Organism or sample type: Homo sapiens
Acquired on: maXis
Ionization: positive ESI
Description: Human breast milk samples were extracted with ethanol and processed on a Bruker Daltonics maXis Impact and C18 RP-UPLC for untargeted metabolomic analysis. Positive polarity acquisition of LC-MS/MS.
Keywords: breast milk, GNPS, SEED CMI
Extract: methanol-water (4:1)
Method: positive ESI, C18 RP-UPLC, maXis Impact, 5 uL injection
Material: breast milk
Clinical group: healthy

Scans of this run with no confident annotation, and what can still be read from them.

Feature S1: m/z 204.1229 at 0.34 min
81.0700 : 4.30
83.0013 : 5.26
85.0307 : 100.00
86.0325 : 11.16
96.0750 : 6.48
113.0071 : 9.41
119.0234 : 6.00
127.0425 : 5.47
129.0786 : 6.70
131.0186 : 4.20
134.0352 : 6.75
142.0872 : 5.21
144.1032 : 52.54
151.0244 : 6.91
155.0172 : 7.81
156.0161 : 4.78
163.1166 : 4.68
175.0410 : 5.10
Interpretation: Composition C9H18NO4+; not identified further. Much of the strong signal is not assigned to this ion.

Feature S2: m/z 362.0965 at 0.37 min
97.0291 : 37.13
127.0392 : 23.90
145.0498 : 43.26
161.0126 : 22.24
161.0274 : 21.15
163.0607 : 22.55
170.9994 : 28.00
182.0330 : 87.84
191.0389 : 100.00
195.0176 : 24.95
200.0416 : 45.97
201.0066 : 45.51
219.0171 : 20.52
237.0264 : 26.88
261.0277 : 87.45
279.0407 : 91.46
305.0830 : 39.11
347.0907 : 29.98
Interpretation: Losses from the precursor: C6H12O6 to 182.0330. By mass alone: 145.0498 C6H9O4+, 127.0392 C6H7O3+.

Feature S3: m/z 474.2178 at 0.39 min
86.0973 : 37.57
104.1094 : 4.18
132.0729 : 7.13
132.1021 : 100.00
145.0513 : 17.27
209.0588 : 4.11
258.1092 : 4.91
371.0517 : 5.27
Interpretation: By mass alone: 145.0513 C7H5N4+, 132.1021 C6H14NO2+.

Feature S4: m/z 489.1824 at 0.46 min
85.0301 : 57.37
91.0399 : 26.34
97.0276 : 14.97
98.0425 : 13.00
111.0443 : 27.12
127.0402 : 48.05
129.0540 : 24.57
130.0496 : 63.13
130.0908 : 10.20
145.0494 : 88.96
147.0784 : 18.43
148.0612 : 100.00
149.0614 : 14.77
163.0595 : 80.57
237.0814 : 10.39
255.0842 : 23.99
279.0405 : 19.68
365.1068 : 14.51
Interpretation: By mass alone: 130.0496 C5H8NO3+, 111.0443 C6H7O2+.

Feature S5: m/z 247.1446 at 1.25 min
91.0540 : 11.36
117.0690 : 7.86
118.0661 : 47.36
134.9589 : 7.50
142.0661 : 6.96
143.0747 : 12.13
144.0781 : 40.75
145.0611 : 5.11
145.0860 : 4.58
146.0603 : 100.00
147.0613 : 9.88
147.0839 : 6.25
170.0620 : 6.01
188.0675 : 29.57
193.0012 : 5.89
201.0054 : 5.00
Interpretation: Ion formula probably C14H19N2O2+. This scan alone may not settle the call. Estimated probability 0.69.
Fragment ions: 91.0540 = C7H7+; 117.0690 = C9H9+; 118.0661 = C8H8N+; 142.0661 = C10H8N+; 146.0603 = C9H8NO+

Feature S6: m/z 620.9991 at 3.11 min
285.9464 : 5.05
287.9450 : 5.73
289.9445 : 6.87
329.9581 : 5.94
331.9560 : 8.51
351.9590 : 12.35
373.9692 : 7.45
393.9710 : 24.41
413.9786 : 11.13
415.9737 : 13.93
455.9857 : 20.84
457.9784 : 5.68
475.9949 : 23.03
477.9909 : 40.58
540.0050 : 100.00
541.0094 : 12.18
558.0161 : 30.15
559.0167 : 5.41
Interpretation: Likely inorganic or metal-containing ion. Estimated probability 0.80.

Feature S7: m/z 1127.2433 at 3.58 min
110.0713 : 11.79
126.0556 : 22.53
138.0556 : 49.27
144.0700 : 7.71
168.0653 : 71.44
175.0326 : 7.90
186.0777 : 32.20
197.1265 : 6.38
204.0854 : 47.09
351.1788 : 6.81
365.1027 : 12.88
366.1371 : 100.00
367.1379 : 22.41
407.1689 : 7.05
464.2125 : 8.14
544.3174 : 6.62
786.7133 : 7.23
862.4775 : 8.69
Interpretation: By mass alone: 168.0653 C8H10NO3+, 138.0556 C7H8NO2+, 126.0556 C6H8NO2+, 110.0713 C5H8N3+.

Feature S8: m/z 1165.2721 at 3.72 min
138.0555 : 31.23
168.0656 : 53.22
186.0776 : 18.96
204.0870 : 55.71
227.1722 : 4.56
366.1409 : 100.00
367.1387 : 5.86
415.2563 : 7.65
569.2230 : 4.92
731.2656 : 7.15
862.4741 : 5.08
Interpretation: By mass alone: 168.0656 C8H10NO3+, 138.0555 C7H8NO2+.

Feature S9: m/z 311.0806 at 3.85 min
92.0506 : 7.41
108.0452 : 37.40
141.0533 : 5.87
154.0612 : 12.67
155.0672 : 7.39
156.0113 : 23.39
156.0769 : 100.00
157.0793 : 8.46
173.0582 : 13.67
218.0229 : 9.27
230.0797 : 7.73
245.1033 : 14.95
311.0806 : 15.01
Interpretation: [M+H]+ of C12H14N4O4S, probably Sulfadimethoxine, COc1cc(NS(=O)(=O)c2ccc(N)cc2)nc(OC)n1. Class: Benzene and substituted derivatives. Estimated probability 0.78.
Chance of each structure for C12H14N4O4S [M+H]+: Sulfadimethoxine, COc1cc(NS(=O)(=O)c2ccc(N)cc2)nc(OC)n1: 78%; sulphamoprine, COc1cc(OC)nc(NS(=O)(=O)c2ccc(N)cc2)n1: 9%; Sulfadoxine, COc1ncnc(NS(=O)(=O)c2ccc(N)cc2)c1OC: 5%; other: 8%
Fragment ions: 108.0452 = C6H6NO+; 154.0612 = C6H8N3O2+ (*Nc1cc(OC)nc(OC)n1); 156.0113 = C6H6NO2S+ (*S(=O)(=O)c1ccc(N)cc1); 156.0769 = C6H10N3O2+ (*Nc1cc(OC)nc(OC)n1); 173.0582 = C9H7N3O+•; 218.0229 = C6H8N3O4S+ (*S(=O)(=O)Nc1cc(OC)nc(OC)n1); 245.1033 = C12H13N4O2+; 311.0806 = C12H15N4O4S+ (precursor)

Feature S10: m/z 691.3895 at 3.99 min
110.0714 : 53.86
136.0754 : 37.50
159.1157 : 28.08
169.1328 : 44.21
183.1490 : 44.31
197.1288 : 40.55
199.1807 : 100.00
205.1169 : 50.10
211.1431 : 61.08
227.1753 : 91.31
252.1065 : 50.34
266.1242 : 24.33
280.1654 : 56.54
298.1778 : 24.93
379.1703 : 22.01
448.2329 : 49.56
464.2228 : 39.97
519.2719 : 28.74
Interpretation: By mass alone: 136.0754 C8H10NO+, 110.0714 C5H8N3+. Possible markers: 136.0754 (tyrosine immonium), 110.0714 (histidine immonium).

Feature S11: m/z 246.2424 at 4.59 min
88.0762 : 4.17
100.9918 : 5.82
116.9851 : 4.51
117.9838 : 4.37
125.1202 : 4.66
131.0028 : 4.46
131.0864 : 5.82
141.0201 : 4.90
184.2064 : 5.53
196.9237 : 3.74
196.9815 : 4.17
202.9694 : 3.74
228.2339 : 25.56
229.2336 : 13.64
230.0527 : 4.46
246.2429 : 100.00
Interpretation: Composition C14H32NO2+; not identified further. This scan alone may not settle the call.

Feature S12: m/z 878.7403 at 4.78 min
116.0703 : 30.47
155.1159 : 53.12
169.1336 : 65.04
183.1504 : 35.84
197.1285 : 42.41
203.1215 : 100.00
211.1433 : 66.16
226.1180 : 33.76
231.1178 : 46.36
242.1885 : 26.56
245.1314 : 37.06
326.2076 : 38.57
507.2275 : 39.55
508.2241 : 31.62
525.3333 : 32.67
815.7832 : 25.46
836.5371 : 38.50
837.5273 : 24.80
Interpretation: By mass alone: 169.1336 C9H17N2O+, 116.0703 C5H10NO2+.

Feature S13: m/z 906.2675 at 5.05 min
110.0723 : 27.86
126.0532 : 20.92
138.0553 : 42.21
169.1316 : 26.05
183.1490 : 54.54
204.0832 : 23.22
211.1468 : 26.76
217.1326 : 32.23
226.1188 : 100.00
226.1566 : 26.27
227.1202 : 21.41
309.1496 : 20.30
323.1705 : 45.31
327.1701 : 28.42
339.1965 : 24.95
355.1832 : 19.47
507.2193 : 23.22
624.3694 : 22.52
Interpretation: Ion formula probably C32H53NNaO27+.

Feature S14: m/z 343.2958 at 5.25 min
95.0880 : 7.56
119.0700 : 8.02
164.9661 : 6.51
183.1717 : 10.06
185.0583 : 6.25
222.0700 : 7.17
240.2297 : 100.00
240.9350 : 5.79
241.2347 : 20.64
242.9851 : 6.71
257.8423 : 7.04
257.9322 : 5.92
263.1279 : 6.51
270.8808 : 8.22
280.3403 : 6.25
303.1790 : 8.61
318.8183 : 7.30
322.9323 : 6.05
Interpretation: Composition C19H39N2O3+; not identified further. This scan alone may not settle the call. Much of the strong signal is not assigned to this ion.

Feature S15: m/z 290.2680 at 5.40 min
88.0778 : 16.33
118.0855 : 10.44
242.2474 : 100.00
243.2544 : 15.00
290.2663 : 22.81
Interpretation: Ion formula probably C16H36NO3+. This scan alone may not settle the call. Estimated probability 0.83.
Fragment ions: 118.0855 = C5H12NO2+; 242.2474 = C15H32NO+; 290.2663 = C16H36NO3+ (precursor)

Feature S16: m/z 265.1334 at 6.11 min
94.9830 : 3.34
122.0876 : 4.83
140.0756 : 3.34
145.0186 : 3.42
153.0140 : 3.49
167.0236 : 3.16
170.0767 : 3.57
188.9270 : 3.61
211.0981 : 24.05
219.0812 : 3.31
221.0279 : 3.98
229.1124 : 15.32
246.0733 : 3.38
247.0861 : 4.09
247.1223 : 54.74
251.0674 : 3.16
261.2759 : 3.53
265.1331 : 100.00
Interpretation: Ion formula probably C17H17N2O+. This scan alone may not settle the call. Estimated probability 0.78.
Fragment ions: 219.0812 = C16H11O+; 247.1223 = C17H15N2+; 265.1331 = C17H17N2O+ (precursor)

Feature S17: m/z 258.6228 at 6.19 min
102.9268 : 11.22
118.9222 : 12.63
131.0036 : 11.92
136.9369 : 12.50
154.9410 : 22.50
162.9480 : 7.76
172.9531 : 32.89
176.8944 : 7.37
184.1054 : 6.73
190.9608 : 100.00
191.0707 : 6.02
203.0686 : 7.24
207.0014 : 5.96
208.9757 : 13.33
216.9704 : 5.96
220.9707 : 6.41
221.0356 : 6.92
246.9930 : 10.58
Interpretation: Likely inorganic or metal-containing ion. This scan alone may not settle the call. Estimated probability 0.78.

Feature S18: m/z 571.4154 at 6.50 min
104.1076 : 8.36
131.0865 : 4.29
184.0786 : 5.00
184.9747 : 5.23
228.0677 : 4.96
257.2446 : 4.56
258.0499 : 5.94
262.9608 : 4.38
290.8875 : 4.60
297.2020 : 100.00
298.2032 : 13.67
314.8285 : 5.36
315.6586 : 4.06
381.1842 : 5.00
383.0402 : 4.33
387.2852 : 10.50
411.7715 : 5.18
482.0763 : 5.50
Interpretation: Composition C30H60NaO8+; not identified further. This scan alone may not settle the call.

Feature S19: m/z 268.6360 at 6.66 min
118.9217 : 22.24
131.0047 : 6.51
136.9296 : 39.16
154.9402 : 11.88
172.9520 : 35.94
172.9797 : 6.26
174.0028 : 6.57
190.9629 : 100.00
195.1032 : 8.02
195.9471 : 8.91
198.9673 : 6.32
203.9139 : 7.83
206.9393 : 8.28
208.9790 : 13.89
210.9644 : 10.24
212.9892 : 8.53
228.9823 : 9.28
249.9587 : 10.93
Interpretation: Likely inorganic or metal-containing ion. Estimated probability 0.65.

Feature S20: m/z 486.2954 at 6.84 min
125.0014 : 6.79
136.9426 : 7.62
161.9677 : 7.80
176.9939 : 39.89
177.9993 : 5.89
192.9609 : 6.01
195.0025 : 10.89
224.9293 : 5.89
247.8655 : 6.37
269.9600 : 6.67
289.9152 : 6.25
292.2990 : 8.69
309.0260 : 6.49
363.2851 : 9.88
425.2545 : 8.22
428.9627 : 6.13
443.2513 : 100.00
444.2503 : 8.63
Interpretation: Ion formula probably C23H46NNaO6P+.

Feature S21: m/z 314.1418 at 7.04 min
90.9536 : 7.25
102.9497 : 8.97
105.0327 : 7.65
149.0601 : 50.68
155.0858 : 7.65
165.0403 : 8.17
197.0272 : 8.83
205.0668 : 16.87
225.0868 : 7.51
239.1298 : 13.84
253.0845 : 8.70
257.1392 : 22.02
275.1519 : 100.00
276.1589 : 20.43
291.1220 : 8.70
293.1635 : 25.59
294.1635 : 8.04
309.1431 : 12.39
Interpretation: By mass alone: 155.0858 C12H11+.

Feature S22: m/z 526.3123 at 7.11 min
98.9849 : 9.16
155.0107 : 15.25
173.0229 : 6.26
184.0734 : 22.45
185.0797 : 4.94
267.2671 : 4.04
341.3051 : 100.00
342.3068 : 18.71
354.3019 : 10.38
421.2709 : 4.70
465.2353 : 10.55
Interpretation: A weak lead: LPS 18:0, C24H48NO9P, [M+H]+. Estimated probability 0.56.
Fragment ions: 98.9849 = H4O4P+; 155.0107 = C3H8O5P+; 184.0734 = C5H15NO4P+; 341.3051 = C21H41O3+; 421.2709 = C21H42O6P+

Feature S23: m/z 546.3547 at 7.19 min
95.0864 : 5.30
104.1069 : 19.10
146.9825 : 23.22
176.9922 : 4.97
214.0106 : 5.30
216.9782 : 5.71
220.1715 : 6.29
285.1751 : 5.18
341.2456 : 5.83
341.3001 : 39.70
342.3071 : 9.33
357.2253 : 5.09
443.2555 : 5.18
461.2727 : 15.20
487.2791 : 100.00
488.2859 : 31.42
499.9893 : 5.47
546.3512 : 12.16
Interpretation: Probably LPC 18:0, C26H54NO7P, as [M+Na]+. Estimated probability 0.89.
Fragment ions: 95.0864 = C7H11+; 104.1069 = C5H14NO+; 146.9825 = C2H5NaO4P+; 176.9922 = C3H7NaO5P+; 341.2456 = C16H38O5P+; 487.2791 = C23H45NaO7P+; 546.3512 = C26H54NNaO7P+ (precursor)

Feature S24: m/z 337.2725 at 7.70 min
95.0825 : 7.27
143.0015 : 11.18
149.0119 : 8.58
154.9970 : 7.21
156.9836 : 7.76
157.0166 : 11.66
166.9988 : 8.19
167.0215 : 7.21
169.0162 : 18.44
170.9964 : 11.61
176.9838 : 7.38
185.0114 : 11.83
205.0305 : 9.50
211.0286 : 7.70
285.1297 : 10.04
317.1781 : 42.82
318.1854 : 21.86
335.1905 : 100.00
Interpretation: Ion formula probably C21H37O3+. This scan alone may not settle the call. Much of the strong signal is not assigned to this ion.

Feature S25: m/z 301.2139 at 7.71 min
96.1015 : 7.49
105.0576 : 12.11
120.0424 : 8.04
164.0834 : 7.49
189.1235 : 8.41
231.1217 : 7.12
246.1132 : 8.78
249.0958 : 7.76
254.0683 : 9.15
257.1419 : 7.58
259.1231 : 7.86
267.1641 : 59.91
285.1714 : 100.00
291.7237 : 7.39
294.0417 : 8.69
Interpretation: Ion formula probably C18H30NaO2+. This scan alone may not settle the call. Much of the strong signal is not assigned to this ion.
